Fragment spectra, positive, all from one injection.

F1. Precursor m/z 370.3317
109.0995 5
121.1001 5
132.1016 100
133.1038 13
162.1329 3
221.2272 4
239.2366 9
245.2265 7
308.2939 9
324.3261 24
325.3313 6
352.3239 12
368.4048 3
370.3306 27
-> [M+H]+ of C22H43NO3; a weak lead is Leu-C16:0, CCCCCCCCCCCCCCCC(=O)NC(CC(C)C)C(=O)O or something close to it. Likely class: Carboxylic acids and derivatives. Estimated probability 0.59. RT 9.9 min.
Chance of each structure for C22H43NO3 [M+H]+: Leu-C16:0, CCCCCCCCCCCCCCCC(=O)NC(CC(C)C)C(=O)O (0.36); N-Palmitoyl isoleucine, CCCCCCCCCCCCCCCC(=O)NC(C(=O)O)C(C)CC (0.07); none of these (0.57)
Assigned peaks: 370.3306 C22H44NO3+ precursor; 324.3261 C21H42NO+ (CH2O2 lost); 308.2939 C20H38NO+ (C2H6O2 lost); 239.2366 C16H31O+; 132.1016 C6H14NO2+; 121.1001 C9H13+

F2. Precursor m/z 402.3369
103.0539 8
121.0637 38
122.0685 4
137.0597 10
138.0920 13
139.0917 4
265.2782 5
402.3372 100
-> Tentatively the lipid FA 18:1 amide of tyramine (C26H43NO2, [M+H]+). Estimated probability 0.54. RT 9.7 min.
Assigned peaks: 402.3372 C26H44NO2+ precursor; 138.0920 C8H12NO+; 137.0597 C8H9O2+; 121.0637 C8H9O+; 103.0539 C8H7+

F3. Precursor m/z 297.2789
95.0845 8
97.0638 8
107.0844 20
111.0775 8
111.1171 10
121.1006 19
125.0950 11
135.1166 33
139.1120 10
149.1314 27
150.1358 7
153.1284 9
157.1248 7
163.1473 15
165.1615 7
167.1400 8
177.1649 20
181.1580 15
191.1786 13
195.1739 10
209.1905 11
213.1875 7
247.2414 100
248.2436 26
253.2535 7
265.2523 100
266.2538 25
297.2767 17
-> Likely formula C19H36O2 ([M+H]+, ion C19H37O2+). Likely class: Fatty Acyls. Estimated probability 0.94. RT 9.9 min.
Assigned peaks: 297.2767 C19H37O2+ precursor; 265.2523 C18H33O+ (CH4O lost); 253.2535 C17H33O+ (C2H4O lost); 247.2414 C18H31+ (CH6O2 lost); 209.1905 C14H25O+ (C5H12O lost); 195.1739 C13H23O+; 181.1580 C12H21O+; 163.1473 C12H19+; 149.1314 C11H17+; 139.1120 C9H15O+; 135.1166 C10H15+; 125.0950 C8H13O+; 121.1006 C9H13+; 111.1171 C8H15+; 107.0844 C8H11+; 97.0638 C6H9O+; 95.0845 C7H11+

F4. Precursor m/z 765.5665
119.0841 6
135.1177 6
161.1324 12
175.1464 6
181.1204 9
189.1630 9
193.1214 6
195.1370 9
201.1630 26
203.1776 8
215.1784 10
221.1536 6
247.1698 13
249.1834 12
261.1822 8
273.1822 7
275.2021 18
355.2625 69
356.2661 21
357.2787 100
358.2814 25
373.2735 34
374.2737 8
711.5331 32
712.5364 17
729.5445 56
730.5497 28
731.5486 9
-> Tentative composition C48H77O7+. Likely class: Steroids and steroid derivatives. Estimated probability 0.72. RT 9.8 min.
Chance of each structure: CC(CCC(=O)O)C1CCC2C3C(O)CC4CC(OC(=O)CCC(C)C5CCC6C7C(O)CC8CC(O)CCC8(C)C7CC(O)C56C)CCC4(C)C3CCC12C as [M+H-H2O]+ (0.27); CC(CCC(=O)O)C1CCC2C3C(O)CC4CC(O)(C56CC(O)CCC5(C)C5CCC7(C)C(C(C)CCC(=O)O)CCC7C5C(O)C6)CCC4(C)C3CCC12C as [M+H-H2O]+ (0.04); CC(CCC(=O)OC1CCC2(C)C(C1)CC(O)C1C2CC(O)C2(C)C(C(C)CCC(=O)O)CCC12)C1CCC2C3C(O)CC4CC(O)CCC4(C)C3CCC12C as [M+H-H2O]+ (0.04); CC(CCC(=O)OC1CCC2(C)C(C1)CC(O)C1C2CCC2(C)C(C(C)CCC(=O)O)CCC12)C1CCC2C3C(O)CC4CC(=O)CCC4(C)C3CCC12C as [M+H]+ (in silico) (0.04); none of these (0.61)
Assigned peaks: 730.5497 C48H74O5+•; 729.5445 C48H73O5+ (2 H2O lost); 711.5331 C48H71O4+ (3 H2O lost); 373.2735 C24H37O3+; 357.2787 C24H37O2+; 355.2625 C24H35O2+; 249.1834 C16H25O2+; 247.1698 C16H23O2+; 221.1536 C14H21O2+; 215.1784 C16H23+; 201.1630 C15H21+; 195.1370 C12H19O2+; 193.1214 C12H17O2+; 189.1630 C14H21+; 161.1324 C12H17+

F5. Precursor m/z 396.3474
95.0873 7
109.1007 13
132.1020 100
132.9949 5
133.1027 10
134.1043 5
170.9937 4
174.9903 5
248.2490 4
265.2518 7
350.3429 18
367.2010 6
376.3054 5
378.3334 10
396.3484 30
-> Probably FA 18:1 amide of leucine, C24H45NO3, as [M+H]+. Estimated probability 0.70. RT 10.0 min.
Assigned peaks: 396.3484 C24H46NO3+ precursor; 350.3429 C23H44NO+ (CH2O2 lost); 265.2518 C18H33O+; 132.1020 C6H14NO2+; 109.1007 C8H13+

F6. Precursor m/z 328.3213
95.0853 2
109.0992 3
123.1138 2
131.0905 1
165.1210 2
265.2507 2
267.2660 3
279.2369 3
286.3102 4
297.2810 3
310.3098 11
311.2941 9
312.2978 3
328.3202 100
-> Tentative composition C20H42NO2+. This spectrum alone may not be enough to confirm it. Estimated probability 0.79. RT 9.6 min.
Assigned peaks: 328.3202 C20H42NO2+ precursor; 311.2941 C20H39O2+ (NH3 lost); 310.3098 C20H40NO+ (H2O lost); 286.3102 C18H40NO+ (C2H2O lost); 265.2507 C18H33O+ (C2H9NO lost); 95.0853 C7H11+

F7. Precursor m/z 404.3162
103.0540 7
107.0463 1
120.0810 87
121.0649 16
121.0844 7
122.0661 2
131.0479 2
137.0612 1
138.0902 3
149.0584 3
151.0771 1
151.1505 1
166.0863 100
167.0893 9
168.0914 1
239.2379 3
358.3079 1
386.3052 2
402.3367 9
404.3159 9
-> [M+H]+ of C25H41NO3; a weak lead is Phe-C16:0, CCCCCCCCCCCCCCCC(=O)NC(Cc1ccccc1)C(=O)O or something close to it. Likely class: Carboxylic acids and derivatives. Estimated probability 0.61. RT 9.8 min.
Chance of each structure for C25H41NO3 [M+H]+: Phe-C16:0, CCCCCCCCCCCCCCCC(=O)NC(Cc1ccccc1)C(=O)O (0.61); PABA-C18:0, CCCCCCCCCCCCCCCCCC(=O)Nc1ccc(C(=O)O)cc1 (0.13); none of these (0.26)
Assigned peaks: 404.3159 C25H42NO3+ precursor; 166.0863 C9H12NO2+; 121.0649 C8H9O+; 120.0810 C8H10N+; 103.0540 C8H7+

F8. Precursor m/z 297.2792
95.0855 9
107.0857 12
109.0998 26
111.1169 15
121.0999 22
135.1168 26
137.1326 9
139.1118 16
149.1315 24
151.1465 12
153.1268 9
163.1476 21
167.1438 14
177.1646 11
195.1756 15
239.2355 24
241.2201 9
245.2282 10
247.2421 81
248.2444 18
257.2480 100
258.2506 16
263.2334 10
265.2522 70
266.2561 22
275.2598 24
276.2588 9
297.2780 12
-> Tentatively the lipid FA 18:1 methyl ester (C19H36O2, [M+H]+). Estimated probability 0.62. RT 10.0 min.
Assigned peaks: 297.2780 C19H37O2+ precursor; 265.2522 C18H33O+ (CH4O lost); 257.2480 C16H33O2+ (C3H4 lost); 247.2421 C18H31+ (CH6O2 lost); 239.2355 C16H31O+ (C3H6O lost); 163.1476 C12H19+; 153.1268 C10H17O+; 149.1315 C11H17+; 139.1118 C9H15O+; 137.1326 C10H17+; 135.1168 C10H15+; 111.1169 C8H15+; 107.0857 C8H11+; 95.0855 C7H11+

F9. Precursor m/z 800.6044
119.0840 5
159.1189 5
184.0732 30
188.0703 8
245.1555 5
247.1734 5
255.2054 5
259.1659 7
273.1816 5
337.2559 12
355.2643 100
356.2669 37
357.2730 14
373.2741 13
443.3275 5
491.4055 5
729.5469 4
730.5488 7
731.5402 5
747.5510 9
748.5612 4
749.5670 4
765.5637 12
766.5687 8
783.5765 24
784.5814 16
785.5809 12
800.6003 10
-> Precursor loses NH3 to 783.5765, H2O + NH3 to 765.5637. RT 9.5 min.

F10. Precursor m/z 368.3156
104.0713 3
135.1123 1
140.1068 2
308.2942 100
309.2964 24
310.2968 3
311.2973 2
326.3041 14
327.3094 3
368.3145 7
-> [M+H]+ of C22H41NO3; a weak lead is 2-[[(Z)-octadec-9-enoyl]amino]ethyl acetate, CCCCCCCCC=CCCCCCCCC(=O)NCCOC(C)=O or something close to it. Likely class: Fatty Acyls. Estimated probability 0.60. RT 9.7 min.
Chance of each structure for C22H41NO3 [M+H]+: 2-[[(Z)-octadec-9-enoyl]amino]ethyl acetate, CCCCCCCCC=CCCCCCCCC(=O)NCCOC(C)=O (0.60); none of these (0.40)
Assigned peaks: 368.3145 C22H42NO3+ precursor; 326.3041 C20H40NO2+ (C2H2O lost); 308.2942 C20H38NO+ (C2H4O2 lost)

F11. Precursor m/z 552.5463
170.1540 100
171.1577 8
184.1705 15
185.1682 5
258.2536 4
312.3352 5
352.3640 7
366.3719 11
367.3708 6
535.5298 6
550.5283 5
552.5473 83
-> Likely formula C34H69N3O2 ([M+H]+, ion C34H70N3O2+). Likely class: Fatty Acyls. Estimated probability 0.77. RT 10.1 min.
Chance of each structure for C34H69N3O2 [M+H]+: CCCCCCCCCCCCCCCCCCCC(=O)NCCCCNCCCNC(=O)CCCCCC (in silico) (0.12); none of these (0.88)
Assigned peaks: 552.5473 C34H70N3O2+ precursor; 366.3719 C24H48NO+; 312.3352 C19H42N3+; 258.2536 C14H32N3O+; 170.1540 C10H20NO+

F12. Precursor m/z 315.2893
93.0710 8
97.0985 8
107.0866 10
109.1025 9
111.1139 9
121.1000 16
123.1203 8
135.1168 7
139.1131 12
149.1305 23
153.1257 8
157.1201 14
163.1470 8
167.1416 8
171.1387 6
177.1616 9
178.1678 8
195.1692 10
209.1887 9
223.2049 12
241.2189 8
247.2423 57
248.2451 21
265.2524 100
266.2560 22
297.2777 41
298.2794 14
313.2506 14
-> Tentative composition C19H39O3+. This spectrum alone may not be enough to confirm it. Estimated probability 0.74. RT 9.7 min.
Assigned peaks: 297.2777 C19H37O2+ (H2O lost); 265.2524 C18H33O+ (CH6O2 lost); 247.2423 C18H31+ (CH8O3 lost); 171.1387 C10H19O2+; 163.1470 C12H19+; 135.1168 C10H15+; 121.1000 C9H13+

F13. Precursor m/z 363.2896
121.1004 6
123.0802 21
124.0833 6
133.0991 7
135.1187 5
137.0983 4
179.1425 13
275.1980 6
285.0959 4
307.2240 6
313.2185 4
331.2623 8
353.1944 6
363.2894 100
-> Tentative composition C23H39O3+. Estimated probability 0.73. RT 9.6 min.
Chance of each structure for C23H38O3 [M+H]+: CCCCCCCCC1CC(=O)C2OC3(CC4CCC3(C)C4(C)C)OC12 (0.10); COC1(OC)CCC2(C)C(CCC3C2CCC2(C)C(C(C)=O)CCC32)C1 (0.08); CC(=O)CCC1OC1(C)CCC1OC1(C)CCC=C(C)CCC=C(C)C (0.04); none of these (0.78)
Assigned peaks: 363.2894 C23H39O3+ precursor; 331.2623 C22H35O2+ (CH4O lost); 179.1425 C12H19O+; 123.0802 C8H11O+; 121.1004 C9H13+

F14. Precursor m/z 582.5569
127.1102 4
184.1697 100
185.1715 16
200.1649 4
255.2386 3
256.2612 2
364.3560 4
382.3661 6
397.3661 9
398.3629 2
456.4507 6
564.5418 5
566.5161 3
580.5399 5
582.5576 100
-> Candidate ion formulas, none certain: C35H72N3O3+ (71% of fragment height). RT 9.8 min.

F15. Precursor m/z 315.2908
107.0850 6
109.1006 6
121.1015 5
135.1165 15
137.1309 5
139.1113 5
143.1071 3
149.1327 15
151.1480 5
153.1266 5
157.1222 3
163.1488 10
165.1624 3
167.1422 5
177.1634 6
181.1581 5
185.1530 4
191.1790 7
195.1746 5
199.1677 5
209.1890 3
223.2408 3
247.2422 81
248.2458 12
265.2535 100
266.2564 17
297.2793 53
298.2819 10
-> [M+H]+ of C19H38O3; a weak lead is methyl 11-hydroxyoctadecanoate, CCCCCCCC(O)CCCCCCCCCC(=O)OC or something close to it. Likely class: Fatty Acyls. Estimated probability 0.53. RT 9.5 min.
Chance of each structure for C19H38O3 [M+H]+: methyl 10-hydroxyoctadecanoate, CCCCCCCCC(O)CCCCCCCCC(=O)OC (0.15); methyl 11-hydroxyoctadecanoate, CCCCCCCC(O)CCCCCCCCCC(=O)OC (0.11); Methyl 12-hydroxyoctadecanoate, CCCCCCC(O)CCCCCCCCCCC(=O)OC (0.09); methyl 13-hydroxyoctadecanoate, CCCCCC(O)CCCCCCCCCCCC(=O)OC (0.09); methyl (9R)-9-hydroxyoctadecanoate, CCCCCCCCCC(O)CCCCCCCC(=O)OC (0.09); none of these (0.47)
Assigned peaks: 297.2793 C19H37O2+ (H2O lost); 265.2535 C18H33O+ (CH6O2 lost); 247.2422 C18H31+ (CH8O3 lost); 167.1422 C11H19O+; 163.1488 C12H19+; 153.1266 C10H17O+; 151.1480 C11H19+; 149.1327 C11H17+; 139.1113 C9H15O+; 135.1165 C10H15+; 121.1015 C9H13+; 109.1006 C8H13+; 107.0850 C8H11+

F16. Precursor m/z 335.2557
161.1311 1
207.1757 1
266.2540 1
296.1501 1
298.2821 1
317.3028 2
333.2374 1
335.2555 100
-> Ion formula C19H36NaO3+; adduct and structure open. Another ion of the same compound would help confirm this. RT 9.8 min.

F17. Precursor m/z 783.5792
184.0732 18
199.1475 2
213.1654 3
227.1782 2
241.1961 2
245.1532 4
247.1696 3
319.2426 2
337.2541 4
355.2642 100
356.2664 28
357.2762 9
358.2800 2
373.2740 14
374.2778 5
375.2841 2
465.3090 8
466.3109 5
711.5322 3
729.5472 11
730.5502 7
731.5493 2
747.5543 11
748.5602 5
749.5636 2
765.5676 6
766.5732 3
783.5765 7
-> Tentative composition C48H79O8+. Another ion of the same compound would help confirm this. Estimated probability 0.67. RT 9.5 min.
Assigned peaks: 783.5765 C48H79O8+ precursor; 765.5676 C48H77O7+ (H2O lost); 747.5543 C48H75O6+ (2 H2O lost); 729.5472 C48H73O5+ (3 H2O lost); 373.2740 C24H37O3+; 357.2762 C24H37O2+; 355.2642 C24H35O2+; 245.1532 C16H21O2+; 184.0732 C9H12O4+•

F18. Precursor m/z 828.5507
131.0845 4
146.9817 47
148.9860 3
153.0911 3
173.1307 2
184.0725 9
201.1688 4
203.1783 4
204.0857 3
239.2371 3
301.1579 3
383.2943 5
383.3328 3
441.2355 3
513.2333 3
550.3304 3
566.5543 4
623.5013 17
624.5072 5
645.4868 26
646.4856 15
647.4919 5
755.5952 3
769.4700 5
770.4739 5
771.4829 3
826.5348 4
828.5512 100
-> Ion formula C46H80NNaO8P+; adduct and structure open. Estimated probability 0.98. RT 10.0 min.
Assigned peaks: 828.5512 C46H80NNaO8P+ precursor; 770.4739 C42H70NNaO8P+ (C4H10 lost); 550.3304 C30H49NO6P+; 383.2943 C26H39O2+; 301.1579 C22H21O+; 239.2371 C16H31O+; 204.0857 C8H14NO5+; 203.1783 C15H23+; 153.0911 C9H13O2+; 146.9817 C2H5NaO4P+; 131.0845 C10H11+

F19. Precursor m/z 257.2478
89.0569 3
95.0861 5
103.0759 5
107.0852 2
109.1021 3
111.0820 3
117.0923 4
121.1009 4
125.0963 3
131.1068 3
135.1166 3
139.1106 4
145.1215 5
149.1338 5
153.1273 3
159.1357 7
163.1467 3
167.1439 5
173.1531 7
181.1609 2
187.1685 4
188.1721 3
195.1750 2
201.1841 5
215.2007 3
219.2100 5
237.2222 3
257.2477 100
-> Tentative composition C16H33O2+. RT 9.9 min.

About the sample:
Sample origin: Homo sapiens
Instrument: maXis
Study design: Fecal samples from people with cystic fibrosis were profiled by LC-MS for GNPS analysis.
Clinical group: cystic fibrosis
Material: feces
Project: CF Fecal study
